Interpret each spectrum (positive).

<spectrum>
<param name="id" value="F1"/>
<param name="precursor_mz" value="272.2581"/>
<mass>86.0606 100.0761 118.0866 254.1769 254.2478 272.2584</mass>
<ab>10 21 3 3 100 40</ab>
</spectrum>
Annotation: Likely formula C16H33NO2 ([M+H]+, ion C16H34NO2+). Observed at 9.5 min.
Fragment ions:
  272.2584: precursor
  254.2478: C16H32NO+ (H2O lost)
  100.0761: C5H10NO+
  86.0606: C4H8NO+
Ranked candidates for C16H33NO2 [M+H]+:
  CCCCCCCCCCCCN1CCOC(O)C1 (in silico) (0.11)
  none of these (0.89)

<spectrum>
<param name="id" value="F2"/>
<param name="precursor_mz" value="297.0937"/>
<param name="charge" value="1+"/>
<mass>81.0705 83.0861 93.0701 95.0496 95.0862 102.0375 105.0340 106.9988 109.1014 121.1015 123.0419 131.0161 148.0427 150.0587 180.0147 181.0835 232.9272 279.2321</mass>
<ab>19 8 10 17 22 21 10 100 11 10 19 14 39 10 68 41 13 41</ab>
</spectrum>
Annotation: [M+H]+ of C10H20N2O4S2, probably Penicillamine disulfide, CC(C)(SSC(C)(C)C(N)C(=O)O)C(N)C(=O)O. Likely class: Carboxylic acids and derivatives. Observed at 9.5 min.
Fragment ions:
  181.0835: C6H17N2S2+
  180.0147: C5H10NO2S2+ (piece *SSC(C)(C)C(N)C(=O)O)
  150.0587: C5H12NO2S+ (piece *SC(C)(C)C(N)C(=O)O)
  148.0427: C5H10NO2S+ (piece *SC(C)(C)C(N)C(=O)O)
  131.0161: C5H7O2S+
  121.1015: C9H13+
  109.1014: C8H13+
  106.9988: C3H7S2+
  105.0340: C7H5O+
  102.0375: C4H8NS+
  95.0862: C7H11+
  95.0496: C6H7O+
  93.0701: C7H9+
  83.0861: C6H11+
  81.0705: C6H9+
Ranked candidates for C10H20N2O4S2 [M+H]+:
  Penicillamine disulfide, CC(C)(SSC(C)(C)C(N)C(=O)O)C(N)C(=O)O (0.80)
  none of these (0.20)

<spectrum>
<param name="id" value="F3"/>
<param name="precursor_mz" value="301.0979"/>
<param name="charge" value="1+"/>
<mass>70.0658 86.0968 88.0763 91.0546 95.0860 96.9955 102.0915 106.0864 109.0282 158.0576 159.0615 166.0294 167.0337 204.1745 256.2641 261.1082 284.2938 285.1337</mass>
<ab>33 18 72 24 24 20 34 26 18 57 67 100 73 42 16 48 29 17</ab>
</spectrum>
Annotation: Small ions: 106.0864 C4H12NO2+, 102.0915 C5H12NO+, 95.0860 C7H11+, 91.0546 C7H7+, 88.0763 C4H10NO+, 86.0968 C5H12N+, 70.0658 C4H8N+. Commonly read as 91.0546 (benzyl or tropylium), 86.0968 (leucine or isoleucine immonium), 70.0658 (proline immonium), though other structures fit. No confident formula. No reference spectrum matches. Observed at 9.5 min.

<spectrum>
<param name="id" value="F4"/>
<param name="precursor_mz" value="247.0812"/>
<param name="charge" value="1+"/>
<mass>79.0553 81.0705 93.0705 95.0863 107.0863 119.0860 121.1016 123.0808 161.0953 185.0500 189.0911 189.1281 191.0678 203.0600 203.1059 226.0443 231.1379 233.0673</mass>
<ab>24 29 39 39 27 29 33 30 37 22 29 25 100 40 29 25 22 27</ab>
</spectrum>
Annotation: Small ions: 107.0863 C8H11+, 95.0863 C7H11+, 93.0705 C7H9+, 81.0705 C6H9+. No confident formula. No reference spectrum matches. Observed at 9.6 min.

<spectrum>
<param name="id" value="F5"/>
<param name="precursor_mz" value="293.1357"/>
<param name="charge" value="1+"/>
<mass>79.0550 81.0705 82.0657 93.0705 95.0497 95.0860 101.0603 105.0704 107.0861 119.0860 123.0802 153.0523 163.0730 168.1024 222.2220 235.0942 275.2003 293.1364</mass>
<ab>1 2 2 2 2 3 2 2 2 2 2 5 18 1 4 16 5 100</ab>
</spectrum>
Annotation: Tentative composition C14H22NaO5+. Observed at 9.6 min.
Fragment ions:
  293.1364: precursor
  235.0942: C11H16NaO4+ (C3H6O lost)
  163.0730: C8H12NaO2+
  153.0523: C6H10NaO3+
  123.0802: C8H11O+
  119.0860: C9H11+
  107.0861: C8H11+
  105.0704: C8H9+
  101.0603: C5H9O2+
  95.0860: C7H11+
  95.0497: C6H7O+
  93.0705: C7H9+
  81.0705: C6H9+
  79.0550: C6H7+

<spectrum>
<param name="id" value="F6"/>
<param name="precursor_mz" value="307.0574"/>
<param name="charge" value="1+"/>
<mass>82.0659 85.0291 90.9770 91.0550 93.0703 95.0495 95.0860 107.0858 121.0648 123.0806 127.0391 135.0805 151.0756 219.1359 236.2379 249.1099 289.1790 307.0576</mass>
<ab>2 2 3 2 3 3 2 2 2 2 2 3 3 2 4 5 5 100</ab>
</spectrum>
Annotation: Small ions: 135.0805 C9H11O+, 127.0391 C6H7O3+, 123.0806 C8H11O+, 121.0648 C8H9O+, 107.0858 C8H11+, 95.0860 C7H11+, 95.0495 C6H7O+, 93.0703 C7H9+, 91.0550 C7H7+, 85.0291 C4H5O2+, 82.0659 C5H8N+. Commonly read as 91.0550 (benzyl or tropylium), though other structures fit. No confident formula. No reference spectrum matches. Observed at 9.6 min.

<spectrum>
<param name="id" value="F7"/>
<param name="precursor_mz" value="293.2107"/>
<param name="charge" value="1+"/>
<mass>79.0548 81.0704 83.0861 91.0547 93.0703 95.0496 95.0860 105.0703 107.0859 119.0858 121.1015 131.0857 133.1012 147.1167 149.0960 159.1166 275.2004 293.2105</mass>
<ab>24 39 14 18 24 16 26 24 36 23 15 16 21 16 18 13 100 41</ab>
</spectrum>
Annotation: Ion formula C18H29O3+; adduct and structure open. Likely class: Fatty Acyls. Observed at 9.7 min.
Fragment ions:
  293.2105: precursor
  159.1166: C12H15+
  149.0960: C10H13O+
  147.1167: C11H15+
  133.1012: C10H13+
  131.0857: C10H11+
  121.1015: C9H13+
  119.0858: C9H11+
  107.0859: C8H11+
  105.0703: C8H9+
  95.0860: C7H11+
  95.0496: C6H7O+
  93.0703: C7H9+
  91.0547: C7H7+
  83.0861: C6H11+
  81.0704: C6H9+
  79.0548: C6H7+

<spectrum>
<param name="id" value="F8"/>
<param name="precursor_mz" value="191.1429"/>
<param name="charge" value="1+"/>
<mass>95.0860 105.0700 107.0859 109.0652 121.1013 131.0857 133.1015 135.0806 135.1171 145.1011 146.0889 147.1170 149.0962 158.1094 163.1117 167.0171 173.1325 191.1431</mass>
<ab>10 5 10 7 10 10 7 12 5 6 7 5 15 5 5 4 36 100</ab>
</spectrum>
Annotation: Likely formula C13H18O ([M+H]+, ion C13H19O+). Observed at 9.7 min.
Fragment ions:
  191.1431: precursor
  173.1325: C13H17+ (H2O lost)
  163.1117: C11H15O+ (C2H4 lost)
  158.1094: C12H14+•
  149.0962: C10H13O+ (C3H6 lost)
  147.1170: C11H15+ (C2H4O lost)
  145.1011: C11H13+ (C2H6O lost)
  135.1171: C10H15+ (C3H4O lost)
  135.0806: C9H11O+ (C4H8 lost)
  133.1015: C10H13+ (C3H6O lost)
  131.0857: C10H11+ (C3H8O lost)
  121.1013: C9H13+ (C4H6O lost)
  109.0652: C7H9O+ (C6H10 lost)
  107.0859: C8H11+ (C5H8O lost)
  105.0700: C8H9+ (C5H10O lost)
  95.0860: C7H11+ (C6H8O lost)
Ranked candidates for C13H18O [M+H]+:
  Damascenone, CC=CC(=O)C1=C(C)C=CCC1(C)C (0.17)
  4-[(E)-but-2-enylidene]-3,5,5-trimethylcyclohex-2-en-1-one, CC=CC=C1C(C)=CC(=O)CC1(C)C (0.14)
  4,8,8a-trimethyl-1,4a,5,6-tetrahydronaphthalen-2-one, CC1=CC(=O)CC2(C)C(C)=CCCC12 (0.05)
  none of these (0.64)

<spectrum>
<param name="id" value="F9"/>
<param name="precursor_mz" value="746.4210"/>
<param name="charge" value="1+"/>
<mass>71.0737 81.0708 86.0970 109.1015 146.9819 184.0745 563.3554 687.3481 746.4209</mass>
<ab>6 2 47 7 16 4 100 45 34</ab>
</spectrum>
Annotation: Small ions: 109.1015 C8H13+, 86.0970 C5H12N+. No confident formula. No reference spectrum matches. Observed at 9.8 min.

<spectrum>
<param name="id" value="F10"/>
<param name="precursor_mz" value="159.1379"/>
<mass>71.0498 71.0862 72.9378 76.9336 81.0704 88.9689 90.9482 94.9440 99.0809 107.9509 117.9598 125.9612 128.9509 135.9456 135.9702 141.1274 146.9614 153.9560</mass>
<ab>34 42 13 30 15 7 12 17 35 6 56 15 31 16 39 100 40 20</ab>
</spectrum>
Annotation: Likely formula C9H18O2 ([M+H]+, ion C9H19O2+). Much of the strong signal is not assigned to this ion. Observed at 9.8 min.

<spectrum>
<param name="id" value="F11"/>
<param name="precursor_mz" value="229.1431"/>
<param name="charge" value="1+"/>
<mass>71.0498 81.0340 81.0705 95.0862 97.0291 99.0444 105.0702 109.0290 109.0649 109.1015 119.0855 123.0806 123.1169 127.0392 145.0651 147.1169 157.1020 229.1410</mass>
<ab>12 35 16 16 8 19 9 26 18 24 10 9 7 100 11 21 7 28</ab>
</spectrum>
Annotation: Likely formula C12H20O4 ([M+H]+, ion C12H21O4+). Observed at 9.8 min.
Fragment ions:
  157.1020: C12H13+ (H8O4 lost)
  147.1169: C11H15+ (CH6O4 lost)
  145.0651: C10H9O+ (C2H12O3 lost)
  127.0392: C6H7O3+
  123.1169: C9H15+
  123.0806: C8H11O+
  119.0855: C9H11+
  109.1015: C8H13+
  109.0649: C7H9O+
  109.0290: C6H5O2+
  105.0702: C8H9+
  99.0444: C5H7O2+
  97.0291: C5H5O2+
  95.0862: C7H11+
  81.0705: C6H9+
  81.0340: C5H5O+
  71.0498: C4H7O+

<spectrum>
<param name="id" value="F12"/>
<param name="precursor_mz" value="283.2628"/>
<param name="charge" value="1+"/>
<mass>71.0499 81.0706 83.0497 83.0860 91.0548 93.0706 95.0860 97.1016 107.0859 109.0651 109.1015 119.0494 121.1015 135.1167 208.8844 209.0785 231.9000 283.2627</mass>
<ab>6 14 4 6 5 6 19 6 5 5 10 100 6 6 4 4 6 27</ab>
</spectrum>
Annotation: Likely formula C18H34O2 ([M+H]+, ion C18H35O2+). Observed at 9.8 min.

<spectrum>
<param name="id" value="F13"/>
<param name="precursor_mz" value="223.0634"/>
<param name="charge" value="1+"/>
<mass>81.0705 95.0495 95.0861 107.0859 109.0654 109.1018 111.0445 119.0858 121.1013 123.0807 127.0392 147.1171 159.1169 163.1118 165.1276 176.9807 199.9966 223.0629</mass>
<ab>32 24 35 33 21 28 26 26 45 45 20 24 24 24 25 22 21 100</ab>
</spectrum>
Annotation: Small ions: 119.0858 C9H11+, 109.0654 C7H9O+, 107.0859 C8H11+, 95.0861 C7H11+, 95.0495 C6H7O+, 81.0705 C6H9+. No confident formula. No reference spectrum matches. Observed at 9.8 min.

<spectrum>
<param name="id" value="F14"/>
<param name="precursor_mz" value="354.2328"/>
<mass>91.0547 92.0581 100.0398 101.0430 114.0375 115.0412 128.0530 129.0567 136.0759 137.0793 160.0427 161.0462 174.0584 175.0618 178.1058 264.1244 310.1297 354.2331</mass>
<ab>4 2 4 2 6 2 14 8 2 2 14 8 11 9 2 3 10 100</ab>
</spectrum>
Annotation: Small ions: 136.0759 C8H10NO+, 100.0398 C4H6NO2+, 91.0547 C7H7+. Commonly read as 91.0547 (benzyl or tropylium), though other structures fit. No confident formula. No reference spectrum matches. Observed at 9.9 min.

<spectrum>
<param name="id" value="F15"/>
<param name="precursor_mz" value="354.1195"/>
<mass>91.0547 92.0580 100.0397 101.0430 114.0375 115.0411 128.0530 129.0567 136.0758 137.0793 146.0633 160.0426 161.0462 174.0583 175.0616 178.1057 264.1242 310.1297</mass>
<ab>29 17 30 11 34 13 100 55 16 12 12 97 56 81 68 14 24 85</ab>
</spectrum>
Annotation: Small ions: 136.0758 C8H10NO+, 100.0397 C4H6NO2+, 91.0547 C7H7+. Commonly read as 136.0758 (tyrosine immonium), 91.0547 (benzyl or tropylium), though other structures fit. No confident formula. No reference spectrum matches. Observed at 9.9 min.

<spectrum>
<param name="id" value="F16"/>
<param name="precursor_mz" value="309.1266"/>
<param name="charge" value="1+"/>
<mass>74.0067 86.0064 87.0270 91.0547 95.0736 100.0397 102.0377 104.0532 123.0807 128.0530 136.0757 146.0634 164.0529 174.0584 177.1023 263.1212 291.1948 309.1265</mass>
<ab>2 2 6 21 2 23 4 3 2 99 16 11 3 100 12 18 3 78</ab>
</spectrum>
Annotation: [M+H]+ of C15H20N2O3S, probably benzylpenilloic acid, CC1(C)SC(CNC(=O)Cc2ccccc2)NC1C(=O)O. Likely class: Carboxylic acids and derivatives. Observed at 10.0 min.
Fragment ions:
  309.1265: precursor
  263.1212: C14H19N2OS+ (CH2O2 lost)
  177.1023: C10H13N2O+
  174.0584: C7H12NO2S+ (piece *CC1NC(C(=O)O)C(C)(C)S1)
  146.0634: C6H12NOS+
  136.0757: C8H10NO+ (piece *NC(=O)Cc1ccccc1)
  128.0530: C6H10NS+
  102.0377: C4H8NS+
  100.0397: C4H6NO2+
  91.0547: C7H7+ benzyl/tropylium
  87.0270: C4H7S+
Ranked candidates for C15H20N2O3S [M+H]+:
  benzylpenilloic acid, CC1(C)SC(CNC(=O)Cc2ccccc2)NC1C(=O)O (0.78)
  none of these (0.22)

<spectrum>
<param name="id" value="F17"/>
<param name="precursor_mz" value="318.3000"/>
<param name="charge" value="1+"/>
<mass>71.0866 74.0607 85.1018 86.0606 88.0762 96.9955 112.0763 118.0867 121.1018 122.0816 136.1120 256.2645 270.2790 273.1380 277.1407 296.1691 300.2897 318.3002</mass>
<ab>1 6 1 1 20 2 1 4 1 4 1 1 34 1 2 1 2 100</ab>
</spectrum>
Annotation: Ion formula C18H40NO3+; adduct and structure open. Observed at 10.0 min.
Fragment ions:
  318.3002: precursor
  122.0816: C4H12NO3+
  118.0867: C5H12NO2+
  88.0762: C4H10NO+
  74.0607: C3H8NO+
Ranked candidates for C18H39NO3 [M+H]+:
  N,N-bis(2-hydroxyethyl)tetradecan-1-amine oxide, CCCCCCCCCCCCCC[N+]([O-])(CCO)CCO (0.27)
  none of these (0.73)

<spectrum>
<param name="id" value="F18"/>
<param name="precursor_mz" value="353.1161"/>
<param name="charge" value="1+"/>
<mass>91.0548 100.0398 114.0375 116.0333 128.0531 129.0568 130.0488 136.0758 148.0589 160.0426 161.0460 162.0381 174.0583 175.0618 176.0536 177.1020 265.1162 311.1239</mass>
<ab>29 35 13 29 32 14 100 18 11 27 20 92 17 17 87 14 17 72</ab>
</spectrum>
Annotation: Likely formula C16H20N2O5S ([M+H]+, ion C16H21N2O5S+). Observed at 10.0 min.
Fragment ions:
  177.1020: C10H13N2O+
  176.0536: C10H10NS+
  174.0583: C7H12NO2S+
  162.0381: C9H8NS+
  160.0426: C6H10NO2S+
  136.0758: C8H10NO+
  128.0531: C6H10NS+
  114.0375: C5H8NS+
  100.0398: C4H6NO2+
  91.0548: C7H7+
Ranked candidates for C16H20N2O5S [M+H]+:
  Benzylpenicilloic acid, CC1(C)SC(C(NC(=O)Cc2ccccc2)C(=O)O)NC1C(=O)O (0.33)
  CC1(C)SC(C(C=O)NC(=O)COc2ccccc2)NC1C(=O)O (0.03)
  none of these (0.64)

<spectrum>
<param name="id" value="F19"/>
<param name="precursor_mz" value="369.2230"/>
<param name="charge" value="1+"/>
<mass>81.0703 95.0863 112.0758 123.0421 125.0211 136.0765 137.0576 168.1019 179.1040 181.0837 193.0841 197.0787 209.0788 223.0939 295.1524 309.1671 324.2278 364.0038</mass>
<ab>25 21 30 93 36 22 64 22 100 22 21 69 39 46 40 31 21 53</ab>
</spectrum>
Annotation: Small ions: 136.0765 C8H10NO+, 112.0758 C6H10NO+, 95.0863 C7H11+, 81.0703 C6H9+. Commonly read as 136.0765 (tyrosine immonium), though other structures fit. No confident formula. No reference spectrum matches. Observed at 10.0 min.

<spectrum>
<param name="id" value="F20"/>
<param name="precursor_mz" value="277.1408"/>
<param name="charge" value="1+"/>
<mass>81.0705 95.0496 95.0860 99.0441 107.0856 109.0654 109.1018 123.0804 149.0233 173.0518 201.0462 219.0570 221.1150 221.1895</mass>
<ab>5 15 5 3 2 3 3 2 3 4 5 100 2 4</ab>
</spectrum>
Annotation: Tentative composition C14H22NaO4+. Another ion of the same compound would help confirm this. Much of the strong signal is not assigned to this ion. Observed at 10.1 min.

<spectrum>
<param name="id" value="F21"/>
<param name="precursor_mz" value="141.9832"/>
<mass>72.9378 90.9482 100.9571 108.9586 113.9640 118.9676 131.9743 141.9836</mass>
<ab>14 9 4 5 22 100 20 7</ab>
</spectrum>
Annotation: Likely inorganic or metal-containing ion. Observed at 10.1 min.

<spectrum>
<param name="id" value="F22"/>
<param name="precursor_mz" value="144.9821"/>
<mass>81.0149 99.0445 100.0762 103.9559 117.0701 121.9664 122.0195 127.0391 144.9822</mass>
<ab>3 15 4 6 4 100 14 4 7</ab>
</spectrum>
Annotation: Likely inorganic or metal-containing ion. Observed at 10.1 min.

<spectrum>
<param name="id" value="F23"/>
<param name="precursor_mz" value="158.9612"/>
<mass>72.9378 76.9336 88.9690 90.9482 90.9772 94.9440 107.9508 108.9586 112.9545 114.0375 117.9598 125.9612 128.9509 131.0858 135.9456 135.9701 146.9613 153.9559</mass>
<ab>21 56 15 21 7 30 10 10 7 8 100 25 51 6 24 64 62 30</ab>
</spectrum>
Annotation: Likely inorganic or metal-containing ion. Observed at 10.1 min.

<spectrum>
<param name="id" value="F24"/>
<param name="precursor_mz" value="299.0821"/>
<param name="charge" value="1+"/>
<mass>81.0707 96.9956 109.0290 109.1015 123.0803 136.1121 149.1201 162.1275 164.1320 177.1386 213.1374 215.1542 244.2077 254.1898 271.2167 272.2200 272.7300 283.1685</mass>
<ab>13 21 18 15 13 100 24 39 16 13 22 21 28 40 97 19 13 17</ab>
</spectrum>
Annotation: Small ions: 136.1121 C9H14N+, 109.0290 C6H5O2+. No confident formula. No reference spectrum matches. Observed at 10.2 min.

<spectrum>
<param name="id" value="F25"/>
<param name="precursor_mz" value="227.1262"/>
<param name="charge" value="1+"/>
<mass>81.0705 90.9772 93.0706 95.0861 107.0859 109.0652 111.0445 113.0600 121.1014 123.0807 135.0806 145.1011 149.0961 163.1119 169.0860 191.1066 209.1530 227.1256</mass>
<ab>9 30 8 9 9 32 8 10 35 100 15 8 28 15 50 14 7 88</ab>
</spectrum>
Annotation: Tentative composition C10H20NaO4+. This spectrum alone may not be enough to confirm it. Observed at 10.2 min.
Fragment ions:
  227.1256: precursor
  149.0961: C10H13O+ (H7NaO3 lost)
  135.0806: C9H11O+ (CH9NaO3 lost)
  123.0807: C8H11O+
  121.1014: C9H13+
  113.0600: C6H9O2+
  111.0445: C6H7O2+
  109.0652: C7H9O+
  107.0859: C8H11+
  95.0861: C7H11+
  93.0706: C7H9+
  81.0705: C6H9+

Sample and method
Species named by the depositors: Streptomyces
Mass spectrometer: Q Exactive
Data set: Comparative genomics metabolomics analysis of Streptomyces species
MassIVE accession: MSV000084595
